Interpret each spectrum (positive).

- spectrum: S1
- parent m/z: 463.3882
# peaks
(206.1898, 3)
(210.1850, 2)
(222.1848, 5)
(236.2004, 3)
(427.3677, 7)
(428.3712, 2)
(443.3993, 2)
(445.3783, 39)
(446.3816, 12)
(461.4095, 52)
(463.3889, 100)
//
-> Fragment formulas: 445.3783 C28H49N2O2+, 427.3677 C28H47N2O+, 236.2004 C15H26NO+, 222.1848 C14H24NO+. C28H51N2O3+; most likely C28H50N2O3 as [M+H]+. No structure assigned. RT 370 s.

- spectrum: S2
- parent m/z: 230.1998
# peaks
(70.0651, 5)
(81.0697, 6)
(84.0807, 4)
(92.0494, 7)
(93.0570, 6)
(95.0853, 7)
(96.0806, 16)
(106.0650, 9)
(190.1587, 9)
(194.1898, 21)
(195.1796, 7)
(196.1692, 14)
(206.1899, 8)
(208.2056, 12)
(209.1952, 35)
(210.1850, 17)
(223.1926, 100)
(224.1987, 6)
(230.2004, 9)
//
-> No confident match or formula. RT 368 s.

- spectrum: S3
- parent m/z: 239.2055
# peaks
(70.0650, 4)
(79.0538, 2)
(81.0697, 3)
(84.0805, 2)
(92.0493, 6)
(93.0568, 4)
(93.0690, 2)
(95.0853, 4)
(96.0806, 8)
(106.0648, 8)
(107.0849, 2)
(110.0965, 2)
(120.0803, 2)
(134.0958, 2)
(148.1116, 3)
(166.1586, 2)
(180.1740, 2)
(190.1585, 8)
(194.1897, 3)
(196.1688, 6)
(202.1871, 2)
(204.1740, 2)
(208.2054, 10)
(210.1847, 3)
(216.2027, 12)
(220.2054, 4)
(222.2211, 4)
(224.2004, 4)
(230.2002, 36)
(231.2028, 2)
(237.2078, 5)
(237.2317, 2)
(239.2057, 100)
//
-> Unassigned. RT 378 s.

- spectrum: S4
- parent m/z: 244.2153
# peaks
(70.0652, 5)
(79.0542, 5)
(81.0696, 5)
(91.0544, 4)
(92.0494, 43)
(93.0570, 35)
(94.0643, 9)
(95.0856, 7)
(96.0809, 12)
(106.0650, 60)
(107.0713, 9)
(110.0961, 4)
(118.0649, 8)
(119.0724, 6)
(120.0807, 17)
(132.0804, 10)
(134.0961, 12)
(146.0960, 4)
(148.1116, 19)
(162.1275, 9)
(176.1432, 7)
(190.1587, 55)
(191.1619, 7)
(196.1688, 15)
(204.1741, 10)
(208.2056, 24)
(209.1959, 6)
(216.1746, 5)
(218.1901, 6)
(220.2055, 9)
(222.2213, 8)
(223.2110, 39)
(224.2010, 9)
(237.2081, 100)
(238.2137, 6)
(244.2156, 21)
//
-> No confident match or formula. RT 385 s.

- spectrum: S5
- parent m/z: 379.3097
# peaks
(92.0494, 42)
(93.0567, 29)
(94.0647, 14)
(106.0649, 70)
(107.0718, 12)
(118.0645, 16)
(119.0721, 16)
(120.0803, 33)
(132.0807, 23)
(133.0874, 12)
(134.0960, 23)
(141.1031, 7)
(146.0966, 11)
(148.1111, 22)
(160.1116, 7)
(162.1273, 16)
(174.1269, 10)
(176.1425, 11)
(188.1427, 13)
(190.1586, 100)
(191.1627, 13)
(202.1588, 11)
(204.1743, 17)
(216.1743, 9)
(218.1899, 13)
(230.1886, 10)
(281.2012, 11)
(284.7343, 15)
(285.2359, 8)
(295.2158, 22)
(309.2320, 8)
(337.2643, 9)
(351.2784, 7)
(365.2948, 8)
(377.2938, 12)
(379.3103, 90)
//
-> Best ion formula, uncertain: C26H39N2+. Another ion of the same compound would help confirm this. RT 376 s.

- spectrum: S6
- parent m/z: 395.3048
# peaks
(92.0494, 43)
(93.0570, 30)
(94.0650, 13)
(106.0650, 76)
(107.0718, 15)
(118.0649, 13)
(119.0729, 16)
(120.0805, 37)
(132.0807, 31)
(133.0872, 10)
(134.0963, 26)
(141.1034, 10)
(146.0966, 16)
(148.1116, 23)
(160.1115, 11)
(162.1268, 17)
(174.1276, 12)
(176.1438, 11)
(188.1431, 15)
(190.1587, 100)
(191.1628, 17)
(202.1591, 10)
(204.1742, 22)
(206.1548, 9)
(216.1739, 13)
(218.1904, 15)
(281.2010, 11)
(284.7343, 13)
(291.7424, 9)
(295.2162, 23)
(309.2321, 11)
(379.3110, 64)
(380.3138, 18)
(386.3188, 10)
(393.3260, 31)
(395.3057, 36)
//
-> Peaks explained: 106.0650 C7H8N+, 92.0494 C6H6N+. C26H39N2O+; most likely C26H38N2O as [M+H]+. No structure assigned. RT 386 s.

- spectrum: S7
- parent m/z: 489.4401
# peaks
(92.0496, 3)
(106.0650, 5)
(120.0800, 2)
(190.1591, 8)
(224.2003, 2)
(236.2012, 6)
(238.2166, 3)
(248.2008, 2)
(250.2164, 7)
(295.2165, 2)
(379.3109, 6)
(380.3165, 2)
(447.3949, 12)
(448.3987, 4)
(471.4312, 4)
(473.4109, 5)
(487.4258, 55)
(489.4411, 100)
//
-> Fragment formulas: 447.3949 C28H51N2O2+, 250.2164 C16H28NO+. C31H57N2O2+; most likely C31H56N2O2 as [M+H]+. No structure assigned. RT 368 s.

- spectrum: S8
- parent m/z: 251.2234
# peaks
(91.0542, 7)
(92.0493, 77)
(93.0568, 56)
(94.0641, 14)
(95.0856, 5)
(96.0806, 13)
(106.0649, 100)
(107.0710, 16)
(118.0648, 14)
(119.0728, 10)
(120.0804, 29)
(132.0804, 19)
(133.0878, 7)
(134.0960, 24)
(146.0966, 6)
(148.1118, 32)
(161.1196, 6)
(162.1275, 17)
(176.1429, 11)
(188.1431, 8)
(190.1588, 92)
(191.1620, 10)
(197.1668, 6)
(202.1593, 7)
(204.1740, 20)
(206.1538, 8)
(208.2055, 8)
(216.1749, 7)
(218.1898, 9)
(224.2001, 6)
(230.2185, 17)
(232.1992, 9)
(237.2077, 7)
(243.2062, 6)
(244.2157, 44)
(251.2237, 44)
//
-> Formula candidates: C14H27N4+, score 0.14. Fragments with one fitting formula: 162.1275 C11H16N+, 148.1118 C10H14N+, 134.0960 C9H12N+, 106.0649 C7H8N+, 96.0806 C6H10N+, 92.0493 C6H6N+. RT 369 s.

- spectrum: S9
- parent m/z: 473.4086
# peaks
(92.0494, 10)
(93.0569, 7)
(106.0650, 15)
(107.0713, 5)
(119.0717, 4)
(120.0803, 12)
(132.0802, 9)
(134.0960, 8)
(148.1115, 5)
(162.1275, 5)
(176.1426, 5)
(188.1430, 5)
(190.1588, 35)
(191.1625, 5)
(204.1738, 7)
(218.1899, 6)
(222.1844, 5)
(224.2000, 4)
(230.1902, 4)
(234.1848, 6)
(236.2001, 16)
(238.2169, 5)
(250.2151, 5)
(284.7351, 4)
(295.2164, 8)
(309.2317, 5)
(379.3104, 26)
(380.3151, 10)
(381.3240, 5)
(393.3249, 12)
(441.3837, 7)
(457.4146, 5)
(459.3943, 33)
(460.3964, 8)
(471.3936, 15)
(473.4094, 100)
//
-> Formula candidates: C30H53N2O2+, score 0.81. If right, neutral C30H52N2O2, [M+H]+. Assuming C30H53N2O2+: fragment formulas: 459.3943 C29H51N2O2+, 236.2001 C15H26NO+. Losses from the precursor: CH4O to 441.3837. RT 375 s.

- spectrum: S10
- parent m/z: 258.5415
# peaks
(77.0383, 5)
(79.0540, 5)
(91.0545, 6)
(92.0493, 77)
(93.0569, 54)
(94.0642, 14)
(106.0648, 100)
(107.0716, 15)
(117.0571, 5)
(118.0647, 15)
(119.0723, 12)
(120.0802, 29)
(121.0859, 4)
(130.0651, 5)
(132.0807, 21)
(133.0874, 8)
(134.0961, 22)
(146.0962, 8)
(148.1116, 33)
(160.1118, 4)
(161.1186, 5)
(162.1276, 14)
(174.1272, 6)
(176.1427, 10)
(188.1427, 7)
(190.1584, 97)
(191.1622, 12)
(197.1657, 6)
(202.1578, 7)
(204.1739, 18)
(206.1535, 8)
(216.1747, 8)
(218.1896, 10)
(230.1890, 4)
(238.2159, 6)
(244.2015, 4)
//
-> Unassigned. RT 387 s.

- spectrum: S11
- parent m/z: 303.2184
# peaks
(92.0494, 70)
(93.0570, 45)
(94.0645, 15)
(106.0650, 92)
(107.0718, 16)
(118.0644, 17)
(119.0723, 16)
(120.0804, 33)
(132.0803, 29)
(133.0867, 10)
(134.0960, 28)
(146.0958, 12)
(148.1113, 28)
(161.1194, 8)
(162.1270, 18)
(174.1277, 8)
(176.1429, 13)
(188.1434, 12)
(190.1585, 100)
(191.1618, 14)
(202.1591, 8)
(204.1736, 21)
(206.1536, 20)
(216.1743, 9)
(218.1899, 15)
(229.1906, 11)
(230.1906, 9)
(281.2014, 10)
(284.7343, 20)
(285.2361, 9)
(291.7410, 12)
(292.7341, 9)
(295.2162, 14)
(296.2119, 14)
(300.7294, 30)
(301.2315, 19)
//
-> Formula candidates: C17H27N4O+, score 0.14. Fragments with one fitting formula: 174.1277 C12H16N+, 134.0960 C9H12N+, 132.0803 C9H10N+, 106.0650 C7H8N+, 92.0494 C6H6N+. RT 385 s.

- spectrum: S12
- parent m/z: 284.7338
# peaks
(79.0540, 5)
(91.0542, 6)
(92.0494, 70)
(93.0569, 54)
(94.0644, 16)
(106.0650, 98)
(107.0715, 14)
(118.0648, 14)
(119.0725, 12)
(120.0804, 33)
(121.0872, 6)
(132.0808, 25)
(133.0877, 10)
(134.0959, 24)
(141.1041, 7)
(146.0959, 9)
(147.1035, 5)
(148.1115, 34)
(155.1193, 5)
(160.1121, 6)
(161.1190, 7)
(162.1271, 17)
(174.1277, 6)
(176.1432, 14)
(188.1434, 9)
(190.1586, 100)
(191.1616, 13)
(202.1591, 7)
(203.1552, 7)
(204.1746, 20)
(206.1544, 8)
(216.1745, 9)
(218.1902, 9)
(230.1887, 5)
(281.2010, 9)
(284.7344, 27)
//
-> Fragments with one fitting formula: 79.0540 C6H7+. RT 380 s.

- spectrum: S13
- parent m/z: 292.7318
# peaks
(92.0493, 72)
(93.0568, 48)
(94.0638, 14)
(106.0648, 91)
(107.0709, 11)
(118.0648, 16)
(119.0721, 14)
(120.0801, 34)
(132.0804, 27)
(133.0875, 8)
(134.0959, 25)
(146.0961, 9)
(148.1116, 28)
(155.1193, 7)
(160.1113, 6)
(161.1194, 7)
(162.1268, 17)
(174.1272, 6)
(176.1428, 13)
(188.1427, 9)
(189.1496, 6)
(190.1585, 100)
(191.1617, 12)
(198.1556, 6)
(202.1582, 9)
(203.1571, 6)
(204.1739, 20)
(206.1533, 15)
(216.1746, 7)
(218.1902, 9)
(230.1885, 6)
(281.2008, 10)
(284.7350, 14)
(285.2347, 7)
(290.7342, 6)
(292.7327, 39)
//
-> Fragments with one fitting formula: 92.0493 C6H6N+. RT 374 s.

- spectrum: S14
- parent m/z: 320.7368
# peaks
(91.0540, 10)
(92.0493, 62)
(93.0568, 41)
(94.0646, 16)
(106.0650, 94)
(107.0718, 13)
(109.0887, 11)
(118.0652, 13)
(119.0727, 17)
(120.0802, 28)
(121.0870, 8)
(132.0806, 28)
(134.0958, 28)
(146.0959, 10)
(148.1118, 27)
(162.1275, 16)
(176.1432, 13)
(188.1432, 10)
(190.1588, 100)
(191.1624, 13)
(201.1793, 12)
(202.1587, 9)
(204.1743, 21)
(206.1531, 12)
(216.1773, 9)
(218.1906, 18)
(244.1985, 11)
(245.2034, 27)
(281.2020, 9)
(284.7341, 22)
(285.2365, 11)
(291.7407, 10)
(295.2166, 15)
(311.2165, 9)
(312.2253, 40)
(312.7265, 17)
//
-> Fragments with one fitting formula: 118.0652 C8H8N+, 106.0650 C7H8N+, 92.0493 C6H6N+, 91.0540 C7H7+. RT 383 s.

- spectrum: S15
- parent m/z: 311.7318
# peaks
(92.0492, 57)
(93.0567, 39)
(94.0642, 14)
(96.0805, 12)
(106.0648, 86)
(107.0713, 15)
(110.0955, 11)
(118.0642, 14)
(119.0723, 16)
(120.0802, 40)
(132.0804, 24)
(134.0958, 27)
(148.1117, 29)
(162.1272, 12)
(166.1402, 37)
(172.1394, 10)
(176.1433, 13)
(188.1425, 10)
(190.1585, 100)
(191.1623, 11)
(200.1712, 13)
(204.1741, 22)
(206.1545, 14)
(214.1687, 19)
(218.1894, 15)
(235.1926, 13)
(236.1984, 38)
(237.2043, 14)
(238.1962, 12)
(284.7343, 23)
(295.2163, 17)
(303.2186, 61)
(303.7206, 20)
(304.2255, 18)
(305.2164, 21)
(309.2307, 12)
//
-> Fragments with one fitting formula: 106.0648 C7H8N+, 96.0805 C6H10N+, 92.0492 C6H6N+. RT 371 s.

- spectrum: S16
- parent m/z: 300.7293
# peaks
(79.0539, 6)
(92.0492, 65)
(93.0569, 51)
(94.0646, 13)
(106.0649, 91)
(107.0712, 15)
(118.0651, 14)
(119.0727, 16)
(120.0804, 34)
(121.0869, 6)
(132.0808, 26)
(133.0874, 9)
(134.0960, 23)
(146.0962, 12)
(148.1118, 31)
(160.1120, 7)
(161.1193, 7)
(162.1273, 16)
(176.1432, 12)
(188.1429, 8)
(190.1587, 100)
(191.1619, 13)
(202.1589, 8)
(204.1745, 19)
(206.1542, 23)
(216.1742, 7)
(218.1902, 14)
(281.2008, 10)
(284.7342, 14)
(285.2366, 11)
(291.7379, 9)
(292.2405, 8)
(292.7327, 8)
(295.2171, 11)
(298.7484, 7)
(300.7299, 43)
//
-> Fragments with one fitting formula: 92.0492 C6H6N+, 79.0539 C6H7+. RT 384 s.

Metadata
Organism: Xestospongia (sponge)
Method: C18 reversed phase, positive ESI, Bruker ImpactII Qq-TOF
Setting: Solomon Islands
Extract: dichloromethane-methanol (1:1)
Material: frozen sponge tissue
Project: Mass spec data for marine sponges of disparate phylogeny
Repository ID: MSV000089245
